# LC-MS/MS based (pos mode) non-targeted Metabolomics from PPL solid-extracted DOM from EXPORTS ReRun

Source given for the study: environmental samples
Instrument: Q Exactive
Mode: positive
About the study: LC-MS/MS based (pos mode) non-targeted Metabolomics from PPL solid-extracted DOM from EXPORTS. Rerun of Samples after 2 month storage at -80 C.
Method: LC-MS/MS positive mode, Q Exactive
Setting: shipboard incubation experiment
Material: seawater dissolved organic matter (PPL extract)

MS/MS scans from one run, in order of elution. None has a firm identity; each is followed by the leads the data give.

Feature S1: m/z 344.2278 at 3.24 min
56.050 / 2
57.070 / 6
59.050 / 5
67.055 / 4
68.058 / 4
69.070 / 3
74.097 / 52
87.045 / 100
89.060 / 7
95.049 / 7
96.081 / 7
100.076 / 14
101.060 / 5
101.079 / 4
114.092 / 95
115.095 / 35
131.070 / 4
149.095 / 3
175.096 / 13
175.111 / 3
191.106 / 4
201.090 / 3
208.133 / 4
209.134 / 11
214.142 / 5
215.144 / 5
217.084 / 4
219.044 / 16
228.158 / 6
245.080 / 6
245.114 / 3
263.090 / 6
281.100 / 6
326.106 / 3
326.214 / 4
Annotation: Fragments with one fitting formula: 114.092 C6H12NO+, 100.076 C5H10NO+, 96.081 C6H10N+, 95.049 C6H7O+, 89.060 C4H9O2+, 87.045 C4H7O2+, 74.097 C4H12N+, 59.050 C3H7O+, 57.070 C4H9+.

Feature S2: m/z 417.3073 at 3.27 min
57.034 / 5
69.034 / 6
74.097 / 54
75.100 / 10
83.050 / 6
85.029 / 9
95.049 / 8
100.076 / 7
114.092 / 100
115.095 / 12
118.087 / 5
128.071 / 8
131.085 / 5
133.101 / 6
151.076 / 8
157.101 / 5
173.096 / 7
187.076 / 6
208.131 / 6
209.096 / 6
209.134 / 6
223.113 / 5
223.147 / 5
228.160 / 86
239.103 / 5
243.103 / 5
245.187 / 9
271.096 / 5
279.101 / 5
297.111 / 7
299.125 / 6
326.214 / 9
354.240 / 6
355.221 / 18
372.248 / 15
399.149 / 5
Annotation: Tentative composition C20H41N4O5+. Another ion of the same compound would help confirm this.
Peak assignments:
- 57.034: C3H5O+
- 69.034: C4H5O+
- 74.097: C4H12N+
- 83.050: C5H7O+
- 85.029: C4H5O2+
- 95.049: C6H7O+
- 100.076: C5H10NO+
- 114.092: C6H12NO+
- 118.087: C5H12NO2+
- 128.071: C6H10NO2+
- 131.085: C10H11+
- 133.101: C10H13+
- 151.076: C9H11O2+
- 157.101: C12H13+
- 173.096: C12H13O+
- 187.076: C12H11O2+
- 209.096: C15H13O+
- 223.113: C16H15O+
- 228.160: C12H22NO3+
- 245.187: C12H25N2O3+
- 354.240: C18H32N3O4+

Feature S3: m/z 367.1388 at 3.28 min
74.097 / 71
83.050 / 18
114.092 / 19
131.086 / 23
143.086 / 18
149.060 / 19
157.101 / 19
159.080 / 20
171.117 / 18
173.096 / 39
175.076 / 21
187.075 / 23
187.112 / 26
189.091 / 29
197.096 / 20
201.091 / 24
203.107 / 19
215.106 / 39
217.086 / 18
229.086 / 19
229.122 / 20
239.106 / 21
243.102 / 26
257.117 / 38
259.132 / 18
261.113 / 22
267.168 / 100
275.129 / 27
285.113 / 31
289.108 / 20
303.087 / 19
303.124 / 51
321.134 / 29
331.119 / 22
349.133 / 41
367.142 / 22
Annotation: Ion C18H23O8+, likely [M+H]+ of C18H22O8; structure open.
Peak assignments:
- 83.050: C5H7O+
- 131.086: C10H11+
- 143.086: C11H11+
- 149.060: C9H9O2+
- 157.101: C12H13+
- 159.080: C11H11O+
- 171.117: C13H15+
- 173.096: C12H13O+
- 175.076: C11H11O2+
- 187.075: C12H11O2+
- 187.112: C13H15O+
- 189.091: C12H13O2+
- 197.096: C14H13O+
- 201.091: C13H13O2+
- 203.107: C13H15O2+
- 215.106: C14H15O2+
- 217.086: C13H13O3+
- 229.086: C14H13O3+
- 229.122: C15H17O2+
- 239.106: C16H15O2+
- 243.102: C15H15O3+
- 257.117: C16H17O3+
- 261.113: C15H17O4+
- 275.129: C16H19O4+
- 285.113: C17H17O4+
- 289.108: C16H17O5+
- 303.087: C16H15O6+
- 303.124: C17H19O5+
- 321.134: C17H21O6+
- 331.119: C18H19O6+
- 367.142: C18H23O8+ precursor
